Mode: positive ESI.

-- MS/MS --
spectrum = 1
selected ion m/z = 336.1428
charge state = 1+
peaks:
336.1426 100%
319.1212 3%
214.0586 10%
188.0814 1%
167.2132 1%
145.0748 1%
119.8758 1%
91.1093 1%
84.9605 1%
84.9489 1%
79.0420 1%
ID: Ion C16H19N5NaO2+, likely [M+Na]+ of C16H19N5O2; structure open. (p = 0.80). Retention time: 95 s.
Annotated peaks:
- 214.0586: C9H9N3NaO2+
- 336.1426: C16H19N5NaO2+ (precursor)

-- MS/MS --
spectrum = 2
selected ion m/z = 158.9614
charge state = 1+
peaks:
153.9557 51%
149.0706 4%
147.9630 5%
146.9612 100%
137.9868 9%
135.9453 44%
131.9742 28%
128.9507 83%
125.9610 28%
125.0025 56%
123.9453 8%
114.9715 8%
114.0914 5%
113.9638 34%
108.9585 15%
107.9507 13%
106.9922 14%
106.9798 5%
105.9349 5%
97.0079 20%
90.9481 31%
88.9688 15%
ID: Reads as inorganic or metal-containing ion. (p = 0.80). Retention time: 96 s.

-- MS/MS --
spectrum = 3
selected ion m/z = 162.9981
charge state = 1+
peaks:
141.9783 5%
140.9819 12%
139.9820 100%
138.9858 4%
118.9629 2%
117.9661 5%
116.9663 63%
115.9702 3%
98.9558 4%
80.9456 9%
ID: Reads as inorganic or metal-containing ion. (p = 0.80). Retention time: 97 s.

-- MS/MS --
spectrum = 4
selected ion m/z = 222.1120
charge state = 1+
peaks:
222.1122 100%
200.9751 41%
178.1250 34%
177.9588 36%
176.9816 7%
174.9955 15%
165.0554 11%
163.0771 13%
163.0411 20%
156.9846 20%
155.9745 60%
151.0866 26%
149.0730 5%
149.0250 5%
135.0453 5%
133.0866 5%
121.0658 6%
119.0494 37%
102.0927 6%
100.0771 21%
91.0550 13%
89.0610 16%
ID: Best ion formula, uncertain: C12H16NO3+. A better scan would help confirm this. Retention time: 102 s.

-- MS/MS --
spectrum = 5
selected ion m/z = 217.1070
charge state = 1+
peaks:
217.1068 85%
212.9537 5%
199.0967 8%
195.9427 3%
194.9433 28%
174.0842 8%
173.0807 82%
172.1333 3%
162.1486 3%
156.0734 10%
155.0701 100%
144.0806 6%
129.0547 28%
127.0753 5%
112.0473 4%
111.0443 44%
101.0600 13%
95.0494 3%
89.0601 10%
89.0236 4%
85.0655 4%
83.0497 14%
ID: [M+H]+ of C10H16O5; a weak lead is Lactone G (AA-DEG), O=C1CCCCC(=O)OCCOCCO1 or something close to it. (p = 0.59). Retention time: 96 s.
Structure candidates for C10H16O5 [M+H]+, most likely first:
- Lactone G (AA-DEG), O=C1CCCCC(=O)OCCOCCO1: 0.45
- none of these: 0.55
Annotated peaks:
- 83.0497: C5H7O+
- 89.0601: C4H9O2+
- 101.0600: C5H9O2+
- 111.0443: C6H7O2+
- 127.0753: C7H11O2+ loss of C3H6O3
- 129.0547: C6H9O3+ loss of C4H8O2
- 173.0807: C8H13O4+ loss of C2H4O
- 199.0967: C10H15O4+ loss of H2O
- 217.1068: C10H17O5+ (precursor)

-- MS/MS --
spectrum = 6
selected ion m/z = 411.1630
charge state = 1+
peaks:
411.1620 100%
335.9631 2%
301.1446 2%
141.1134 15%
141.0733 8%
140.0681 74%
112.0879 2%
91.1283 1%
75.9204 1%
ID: Ion formula C18H28NaO9+; adduct and structure open. Another ion of the same compound would help confirm this. Retention time: 95 s.

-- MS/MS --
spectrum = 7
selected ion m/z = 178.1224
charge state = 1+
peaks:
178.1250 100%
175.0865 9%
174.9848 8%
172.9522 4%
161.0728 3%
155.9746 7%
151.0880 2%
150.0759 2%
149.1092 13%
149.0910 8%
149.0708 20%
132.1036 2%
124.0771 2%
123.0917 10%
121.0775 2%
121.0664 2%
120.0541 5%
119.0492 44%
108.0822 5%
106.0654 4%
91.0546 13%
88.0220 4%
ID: Ion C11H16NO+, likely [M+H]+ of C11H15NO; structure open. Retention time: 102 s.

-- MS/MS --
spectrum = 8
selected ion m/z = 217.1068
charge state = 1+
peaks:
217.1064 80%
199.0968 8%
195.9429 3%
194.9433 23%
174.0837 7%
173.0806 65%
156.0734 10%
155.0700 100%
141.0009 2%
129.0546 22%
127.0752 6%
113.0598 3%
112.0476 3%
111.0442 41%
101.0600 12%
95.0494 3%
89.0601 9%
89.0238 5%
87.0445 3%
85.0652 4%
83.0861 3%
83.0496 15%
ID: [M+H]+ of C10H16O5; a weak lead is Lactone G (AA-DEG), O=C1CCCCC(=O)OCCOCCO1 or something close to it. (p = 0.59). Retention time: 102 s.
Structure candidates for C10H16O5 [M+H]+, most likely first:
- Lactone G (AA-DEG), O=C1CCCCC(=O)OCCOCCO1: 0.45
- none of these: 0.55
Annotated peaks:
- 83.0496: C5H7O+
- 89.0238: C3H5O3+
- 89.0601: C4H9O2+
- 101.0600: C5H9O2+
- 111.0442: C6H7O2+
- 127.0752: C7H11O2+ loss of C3H6O3
- 129.0546: C6H9O3+ loss of C4H8O2
- 173.0806: C8H13O4+ loss of C2H4O
- 199.0968: C10H15O4+ loss of H2O
- 217.1064: C10H17O5+ (precursor)

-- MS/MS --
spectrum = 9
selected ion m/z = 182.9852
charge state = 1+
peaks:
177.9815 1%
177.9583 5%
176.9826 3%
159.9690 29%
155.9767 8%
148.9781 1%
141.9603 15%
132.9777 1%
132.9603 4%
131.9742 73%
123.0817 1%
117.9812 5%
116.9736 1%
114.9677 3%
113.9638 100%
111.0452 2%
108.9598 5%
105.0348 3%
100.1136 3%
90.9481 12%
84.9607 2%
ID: Reads as inorganic or metal-containing ion. (p = 0.80). Retention time: 98 s.

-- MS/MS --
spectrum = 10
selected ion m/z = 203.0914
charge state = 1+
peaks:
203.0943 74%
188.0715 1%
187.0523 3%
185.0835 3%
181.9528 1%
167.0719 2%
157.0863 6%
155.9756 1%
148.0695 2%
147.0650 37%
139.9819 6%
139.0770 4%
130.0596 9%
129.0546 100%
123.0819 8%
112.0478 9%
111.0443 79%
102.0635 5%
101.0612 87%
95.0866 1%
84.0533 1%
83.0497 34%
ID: Ion C9H15O5+, likely [M+H]+ of C9H14O5; structure open. (p = 0.72). Retention time: 97 s.
Structure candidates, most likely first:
- 6-(2,3-dihydroxypropoxy)-6-oxohexanoic acid, O=C(O)CCCCC(=O)OCC(O)CO as [M+H-H2O]+: 0.09
- 6-(oxiran-2-ylmethoxy)-6-oxohexanoic acid, O=C(O)CCCCC(=O)OCC1CO1 as [M+H]+: 0.03
- O=C1CCCCC(=O)OCC(O)CO1 as [M+H]+ (in silico): 0.03
- none of these: 0.85
Annotated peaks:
- 83.0497: C5H7O+
- 101.0612: C5H9O2+
- 111.0443: C6H7O2+ loss of C3H8O3
- 123.0819: C8H11O+ loss of CH4O4
- 129.0546: C6H9O3+ loss of C3H6O2
- 139.0770: C8H11O2+ loss of CH2O2 + H2O
- 147.0650: C6H11O4+ loss of C3H4O
- 157.0863: C8H13O3+ loss of CH2O2

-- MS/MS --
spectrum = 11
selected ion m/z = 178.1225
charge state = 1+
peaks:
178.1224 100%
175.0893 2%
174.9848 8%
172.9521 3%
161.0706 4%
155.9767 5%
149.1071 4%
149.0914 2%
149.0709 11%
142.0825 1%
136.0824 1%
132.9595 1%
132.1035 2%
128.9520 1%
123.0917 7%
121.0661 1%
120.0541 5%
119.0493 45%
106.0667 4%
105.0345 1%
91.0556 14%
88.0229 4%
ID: Best ion formula, uncertain: C11H16NO+. (p = 0.84). Retention time: 96 s.
Annotated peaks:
- 91.0556: C7H7+ loss of C4H9NO
- 106.0667: C7H8N+ loss of C4H8O
- 119.0493: C8H7O+ loss of C3H9N
- 178.1224: C11H16NO+ (precursor)

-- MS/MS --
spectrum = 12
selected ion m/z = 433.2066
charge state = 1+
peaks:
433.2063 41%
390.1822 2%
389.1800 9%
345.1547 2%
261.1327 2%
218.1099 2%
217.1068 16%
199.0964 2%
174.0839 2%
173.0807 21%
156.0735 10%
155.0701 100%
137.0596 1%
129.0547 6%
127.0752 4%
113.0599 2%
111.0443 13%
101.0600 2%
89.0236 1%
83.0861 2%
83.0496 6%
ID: [M+H]+ of C20H32O10; best candidate, uncertain: 1,4,7,14,17,20-hexaoxacyclohexacosane-8,13,21,26-tetrone, O=C1CCCCC(=O)OCCOCCOC(=O)CCCCC(=O)OCCOCCO1. (p = 0.67). Retention time: 94 s.
Structure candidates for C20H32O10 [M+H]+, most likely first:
- 1,4,7,14,17,20-hexaoxacyclohexacosane-8,13,21,26-tetrone, O=C1CCCCC(=O)OCCOCCOC(=O)CCCCC(=O)OCCOCCO1: 0.67
- none of these: 0.33
Annotated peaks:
- 83.0496: C5H7O+
- 111.0443: C6H7O2+
- 127.0752: C7H11O2+
- 129.0547: C6H9O3+
- 173.0807: C8H13O4+
- 217.1068: C10H17O5+
- 389.1800: C18H29O9+ loss of C2H4O
- 433.2063: C20H33O10+ (precursor)

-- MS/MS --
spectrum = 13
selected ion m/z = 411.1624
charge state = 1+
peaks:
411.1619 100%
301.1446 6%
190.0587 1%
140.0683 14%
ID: Ion formula C18H28NaO9+; adduct and structure open. Another ion of the same compound would help confirm this. Retention time: 101 s.

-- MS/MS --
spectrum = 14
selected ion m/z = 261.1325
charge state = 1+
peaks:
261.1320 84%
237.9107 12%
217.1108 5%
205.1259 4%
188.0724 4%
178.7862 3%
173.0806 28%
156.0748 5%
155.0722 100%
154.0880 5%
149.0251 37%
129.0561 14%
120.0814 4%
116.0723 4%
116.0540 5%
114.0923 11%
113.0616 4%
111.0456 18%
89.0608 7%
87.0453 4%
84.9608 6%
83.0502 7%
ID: Probably not a sample metabolite as such: magnesium adduct ion, MgC12H19N3O2+. (p = 0.65). Retention time: 100 s.

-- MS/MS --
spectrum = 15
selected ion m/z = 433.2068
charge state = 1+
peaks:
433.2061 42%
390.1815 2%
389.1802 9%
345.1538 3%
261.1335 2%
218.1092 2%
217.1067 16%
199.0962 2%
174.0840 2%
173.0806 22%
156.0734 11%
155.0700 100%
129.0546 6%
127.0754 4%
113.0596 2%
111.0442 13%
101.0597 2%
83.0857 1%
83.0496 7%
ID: [M+H]+ of C20H32O10; best candidate, uncertain: 1,4,7,14,17,20-hexaoxacyclohexacosane-8,13,21,26-tetrone, O=C1CCCCC(=O)OCCOCCOC(=O)CCCCC(=O)OCCOCCO1. Class: Carboxylic acids and derivatives. (p = 0.67). Retention time: 100 s.
Structure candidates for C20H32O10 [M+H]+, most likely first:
- 1,4,7,14,17,20-hexaoxacyclohexacosane-8,13,21,26-tetrone, O=C1CCCCC(=O)OCCOCCOC(=O)CCCCC(=O)OCCOCCO1: 0.67
- none of these: 0.33
Annotated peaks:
- 83.0496: C5H7O+
- 111.0442: C6H7O2+
- 129.0546: C6H9O3+
- 173.0806: C8H13O4+
- 217.1067: C10H17O5+
- 389.1802: C18H29O9+ loss of C2H4O
- 433.2061: C20H33O10+ (precursor)

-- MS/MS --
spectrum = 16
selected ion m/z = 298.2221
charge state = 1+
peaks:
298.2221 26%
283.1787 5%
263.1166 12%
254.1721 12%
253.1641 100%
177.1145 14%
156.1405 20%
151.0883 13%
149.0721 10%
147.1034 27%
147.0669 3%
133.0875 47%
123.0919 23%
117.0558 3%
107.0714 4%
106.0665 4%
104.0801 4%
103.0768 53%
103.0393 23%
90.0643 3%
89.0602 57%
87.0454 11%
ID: Best ion formula, uncertain: C13H32NO6+. (p = 0.57). Retention time: 100 s.
Annotated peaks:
- 87.0454: C4H7O2+
- 89.0602: C4H9O2+
- 103.0393: C4H7O3+
- 103.0768: C5H11O2+
- 107.0714: C4H11O3+
- 147.1034: C7H15O3+
- 156.1405: C9H18NO+
- 253.1641: C11H25O6+ loss of C2H7N
- 298.2221: C13H32NO6+ (precursor)

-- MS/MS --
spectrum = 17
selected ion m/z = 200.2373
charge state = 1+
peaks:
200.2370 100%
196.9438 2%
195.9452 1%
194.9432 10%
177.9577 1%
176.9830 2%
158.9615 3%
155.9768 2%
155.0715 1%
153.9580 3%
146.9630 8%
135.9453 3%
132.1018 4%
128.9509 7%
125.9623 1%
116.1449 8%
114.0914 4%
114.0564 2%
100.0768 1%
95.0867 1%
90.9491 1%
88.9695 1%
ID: Best ion formula, uncertain: C13H30N+. A better scan would help confirm this. Retention time: 96 s.

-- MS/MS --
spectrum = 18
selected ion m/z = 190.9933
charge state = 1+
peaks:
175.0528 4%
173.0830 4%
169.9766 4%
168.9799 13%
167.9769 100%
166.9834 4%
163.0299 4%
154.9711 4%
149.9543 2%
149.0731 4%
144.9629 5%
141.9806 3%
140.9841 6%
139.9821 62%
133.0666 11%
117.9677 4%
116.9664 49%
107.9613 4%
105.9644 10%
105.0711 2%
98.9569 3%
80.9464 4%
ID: Reads as inorganic or metal-containing ion. (p = 0.80). Retention time: 98 s.

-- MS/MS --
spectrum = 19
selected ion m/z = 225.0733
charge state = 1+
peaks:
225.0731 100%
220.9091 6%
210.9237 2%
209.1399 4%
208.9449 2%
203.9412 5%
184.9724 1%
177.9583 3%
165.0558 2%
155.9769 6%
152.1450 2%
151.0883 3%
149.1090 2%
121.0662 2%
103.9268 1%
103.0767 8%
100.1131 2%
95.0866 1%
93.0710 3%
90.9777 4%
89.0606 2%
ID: Ion formula C9H14NaO5+; adduct and structure open. Another ion of the same compound would help confirm this. Retention time: 99 s.

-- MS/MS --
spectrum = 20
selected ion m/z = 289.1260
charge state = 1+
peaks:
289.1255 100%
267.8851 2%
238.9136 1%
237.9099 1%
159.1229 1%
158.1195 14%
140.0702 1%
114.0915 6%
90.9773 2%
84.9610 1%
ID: Best ion formula, uncertain: C11H22NaO7+. Another ion of the same compound would help confirm this. Retention time: 97 s.

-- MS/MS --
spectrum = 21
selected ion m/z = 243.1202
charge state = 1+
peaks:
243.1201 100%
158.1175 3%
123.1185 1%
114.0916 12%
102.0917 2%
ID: Ion formula C10H20NaO5+; adduct and structure open. Another ion of the same compound would help confirm this. Retention time: 95 s.

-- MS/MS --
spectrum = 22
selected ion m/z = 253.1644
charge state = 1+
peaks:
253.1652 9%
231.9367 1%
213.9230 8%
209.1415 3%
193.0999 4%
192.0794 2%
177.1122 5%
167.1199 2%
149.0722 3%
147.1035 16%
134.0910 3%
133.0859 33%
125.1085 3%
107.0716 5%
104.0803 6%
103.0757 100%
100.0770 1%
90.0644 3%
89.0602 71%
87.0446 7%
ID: Likely 2,5,8,11,14-Pentaoxahexadecan-16-ol, COCCOCCOCCOCCOCCO or a close isomer (C11H24O6, [M+H]+). Class: Organooxygen compounds. (p = 0.84). Retention time: 99 s.
Structure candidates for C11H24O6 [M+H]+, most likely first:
- 2,5,8,11,14-Pentaoxahexadecan-16-ol, COCCOCCOCCOCCOCCO: 0.42
- none of these: 0.58
Annotated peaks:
- 87.0446: C4H7O2+
- 89.0602: C4H9O2+
- 103.0757: C5H11O2+
- 107.0716: C4H11O3+
- 147.1035: C7H15O3+
- 177.1122: C8H17O4+ loss of C3H8O2
- 253.1652: C11H25O6+ (precursor)

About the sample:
Organism: Homo sapiens
Instrument: Q Exactive
Study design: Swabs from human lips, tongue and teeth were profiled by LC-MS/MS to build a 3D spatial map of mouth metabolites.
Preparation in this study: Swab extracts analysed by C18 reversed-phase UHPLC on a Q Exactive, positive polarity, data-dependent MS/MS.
Method: C18 RP-UHPLC, Q Exactive, positive mode
Material: mouth swab
Study: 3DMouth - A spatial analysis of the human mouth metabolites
Keywords: Human, Swab, Mouth, Teeth
